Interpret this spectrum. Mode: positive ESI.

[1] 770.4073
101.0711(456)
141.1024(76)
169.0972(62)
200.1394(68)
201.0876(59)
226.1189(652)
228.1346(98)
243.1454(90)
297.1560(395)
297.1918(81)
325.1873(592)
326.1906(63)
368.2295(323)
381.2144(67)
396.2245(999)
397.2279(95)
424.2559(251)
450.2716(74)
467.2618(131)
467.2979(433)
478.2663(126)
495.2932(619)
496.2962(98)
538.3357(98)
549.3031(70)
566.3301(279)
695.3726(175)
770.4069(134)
Small ions: 169.0972 C8H13N2O2+, 141.1024 C7H13N2O+, 101.0711 C4H9N2O+. tR 110 s.

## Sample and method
Source: Pseudomonas sp. GM16
Acquired on: Q Exactive
Preparation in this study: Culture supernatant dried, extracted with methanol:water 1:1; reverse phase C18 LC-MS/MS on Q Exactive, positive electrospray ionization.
Study design: Bacterial isolates from Populus trees were each grown in R2A medium, and their culture supernatants were profiled by LC-MS/MS. The study surveys the metabolite output of 153 isolates, with culture medium blanks as controls.
This injection: method: C18 reverse phase, positive mode, Q Exactive; strain: Pseudomonas sp. GM16; extract: methanol-water (1:1); medium: R2A; material: culture supernatant
Data set: Populus trees 153 microbial isolates
